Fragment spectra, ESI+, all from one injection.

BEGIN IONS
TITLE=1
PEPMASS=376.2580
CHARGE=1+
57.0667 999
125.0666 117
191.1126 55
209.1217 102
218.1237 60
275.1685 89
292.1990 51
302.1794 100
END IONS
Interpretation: The ion is C21H34N3O3+. This ion alone may not settle the call. Much of the strong signal is not assigned to this ion. RT = 3.3 min

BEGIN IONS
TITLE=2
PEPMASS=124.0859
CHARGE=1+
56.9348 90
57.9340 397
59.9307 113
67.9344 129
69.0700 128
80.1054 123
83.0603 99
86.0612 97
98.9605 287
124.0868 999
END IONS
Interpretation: Small ions: 69.0700 C5H9+. RT = 3.2 min

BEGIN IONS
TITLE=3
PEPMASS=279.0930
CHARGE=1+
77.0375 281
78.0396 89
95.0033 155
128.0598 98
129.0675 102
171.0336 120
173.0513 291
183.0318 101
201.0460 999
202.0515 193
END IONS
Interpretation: [M+H]+ of C18H15OP; best candidate, uncertain: Triphenylphosphine oxide, O=P(c1ccccc1)(c1ccccc1)c1ccccc1. Class: Benzene and substituted derivatives. RT = 3.0 min.
Peak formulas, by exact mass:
  201.0460 C12H10OP+ loss of C6H6
Ranked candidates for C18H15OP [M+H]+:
  Triphenylphosphine oxide, O=P(c1ccccc1)(c1ccccc1)c1ccccc1 0.70
  something else 0.30

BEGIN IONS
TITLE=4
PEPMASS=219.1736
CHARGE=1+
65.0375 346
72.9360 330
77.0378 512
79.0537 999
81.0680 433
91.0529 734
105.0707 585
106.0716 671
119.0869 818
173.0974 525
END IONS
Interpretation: The ion is C15H23O+. Much of the strong signal is not assigned to this ion. RT = 3.2 min

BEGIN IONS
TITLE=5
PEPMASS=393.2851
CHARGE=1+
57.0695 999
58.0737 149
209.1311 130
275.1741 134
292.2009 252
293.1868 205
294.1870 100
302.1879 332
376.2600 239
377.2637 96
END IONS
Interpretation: [M+NH4]+ of C21H33N3O3; best candidate, uncertain: CC(C)(C)C(=O)Nc1cc(NC(=O)C(C)(C)C)cc(NC(=O)C(C)(C)C)c1. RT = 3.2 min.
Peak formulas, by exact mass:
  57.0695 C4H9+
  209.1311 C16H17+
  275.1741 C16H23N2O2+
  292.2009 C16H26N3O2+
  293.1868 C16H25N2O3+
  376.2600 C21H34N3O3+ loss of NH3
Ranked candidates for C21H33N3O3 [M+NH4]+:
  CC(C)(C)C(=O)Nc1cc(NC(=O)C(C)(C)C)cc(NC(=O)C(C)(C)C)c1 0.69
  CC(C)(C)C(=O)Nc1cccc(NC(=O)C(C)(C)C)c1NC(=O)C(C)(C)C 0.04
  something else 0.27

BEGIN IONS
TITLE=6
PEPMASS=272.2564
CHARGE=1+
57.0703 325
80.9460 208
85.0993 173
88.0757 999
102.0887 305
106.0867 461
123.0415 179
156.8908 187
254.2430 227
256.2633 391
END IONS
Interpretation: C16H34NO2+; most likely C16H33NO2 as [M+H]+. No structure assigned. RT = 3.1 min

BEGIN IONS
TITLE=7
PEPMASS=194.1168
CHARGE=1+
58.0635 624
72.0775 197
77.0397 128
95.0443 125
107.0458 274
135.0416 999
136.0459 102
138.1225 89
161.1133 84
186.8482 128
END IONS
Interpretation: The ion is C11H16NO2+. This scan alone may not settle the call. Much of the strong signal is not assigned to this ion. RT = 2.6 min

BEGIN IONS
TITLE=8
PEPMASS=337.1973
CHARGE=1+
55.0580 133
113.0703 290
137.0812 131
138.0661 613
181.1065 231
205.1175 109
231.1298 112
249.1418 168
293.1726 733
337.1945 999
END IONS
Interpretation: [M+H]+ of C15H24N6O3, probably C1CN(c2nc(N3CCOCC3)nc(N3CCOCC3)n2)CCO1. Class: Triazines. RT = 2.6 min.
Peak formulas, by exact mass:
  113.0703 C5H9N2O+
  137.0812 C6H9N4+
  138.0661 C6H8N3O+
  181.1065 C8H13N4O+
  205.1175 C9H13N6+
  293.1726 C13H21N6O2+ loss of C2H4O
  337.1945 C15H25N6O3+ precursor
Ranked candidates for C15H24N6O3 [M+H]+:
  C1CN(c2nc(N3CCOCC3)nc(N3CCOCC3)n2)CCO1 0.79
  something else 0.21

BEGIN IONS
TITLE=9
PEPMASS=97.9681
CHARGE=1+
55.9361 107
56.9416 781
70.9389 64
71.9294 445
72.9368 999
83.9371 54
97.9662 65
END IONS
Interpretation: Reads as inorganic or metal-containing ion. RT = 1.9 min

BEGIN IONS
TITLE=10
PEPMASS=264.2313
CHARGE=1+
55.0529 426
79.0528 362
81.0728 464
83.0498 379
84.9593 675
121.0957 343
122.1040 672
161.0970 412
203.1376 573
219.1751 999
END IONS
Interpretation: Best ion formula, uncertain: C17H30NO+. Much of the strong signal is not assigned to this ion. RT = 2.7 min

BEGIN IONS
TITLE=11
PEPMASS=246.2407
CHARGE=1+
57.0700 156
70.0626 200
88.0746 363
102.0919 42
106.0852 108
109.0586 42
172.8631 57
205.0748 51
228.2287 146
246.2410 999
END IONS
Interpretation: Small ions: 106.0852 C4H12NO2+, 88.0746 C4H10NO+, 57.0700 C4H9+. RT = 2.5 min

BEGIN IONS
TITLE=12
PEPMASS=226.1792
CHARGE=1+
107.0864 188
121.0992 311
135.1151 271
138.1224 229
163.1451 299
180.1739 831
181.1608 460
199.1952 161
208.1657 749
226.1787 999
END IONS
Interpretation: Losses from the precursor: CH2O2 to 180.1739, C3H9NO2 to 135.1151. Small ions: 107.0864 C8H11+. RT = 2.7 min

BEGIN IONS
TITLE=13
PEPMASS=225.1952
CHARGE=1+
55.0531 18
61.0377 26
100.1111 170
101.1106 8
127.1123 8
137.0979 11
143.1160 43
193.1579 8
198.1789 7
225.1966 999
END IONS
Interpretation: [M+H]+ of C13H24N2O, probably Dicyclohexylurea, O=C(NC1CCCCC1)NC1CCCCC1. This scan alone may not settle the call. RT = 3.0 min.
Peak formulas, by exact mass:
  55.0531 C4H7+
  100.1111 C6H14N+ (piece *NC1CCCCC1)
  127.1123 C8H15O+ loss of C5H10N2
  225.1966 C13H25N2O+ precursor
Ranked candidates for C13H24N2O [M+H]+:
  Dicyclohexylurea, O=C(NC1CCCCC1)NC1CCCCC1 0.84
  something else 0.16

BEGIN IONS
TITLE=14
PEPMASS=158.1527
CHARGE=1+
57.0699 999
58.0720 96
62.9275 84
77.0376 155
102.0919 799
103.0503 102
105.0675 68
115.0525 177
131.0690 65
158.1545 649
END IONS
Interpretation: C9H20NO+; most likely C9H19NO as [M+H]+. No structure assigned. RT = 3.0 min.
Peak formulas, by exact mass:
  57.0699 C4H9+
  102.0919 C5H12NO+ loss of C4H8
  158.1545 C9H20NO+ precursor
Ranked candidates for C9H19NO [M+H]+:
  N,N-dibutylformamide, CCCCN(C=O)CCCC 0.20
  something else 0.80

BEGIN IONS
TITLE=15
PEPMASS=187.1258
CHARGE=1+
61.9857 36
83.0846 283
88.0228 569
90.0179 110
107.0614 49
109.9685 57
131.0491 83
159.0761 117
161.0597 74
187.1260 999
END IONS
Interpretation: [M+H]+ of C9H18N2S, probably 3-cyclohexyl-1,1-dimethylthiourea, CN(C)C(=S)NC1CCCCC1. This scan alone may not settle the call. RT = 2.6 min.
Peak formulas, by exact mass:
  83.0846 C6H11+ (piece *C1CCCCC1)
  88.0228 C3H6NS+ loss of C6H13N
  187.1260 C9H19N2S+ precursor
Ranked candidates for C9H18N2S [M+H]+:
  3-cyclohexyl-1,1-dimethylthiourea, CN(C)C(=S)NC1CCCCC1 0.72
  something else 0.28

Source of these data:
Mass spectrometer: 6545 Quadrupole Time-of-Flight (Agilent)
Preparation in this study: Fungi grown on solid agar plates, extracted with EtOAc, analysed by LC-MS on an Agilent 6545 Q-TOF in positive mode.
Run type: medium control
Dataset: CMB-F115 Scopulariopsis Lipodepsipeptides
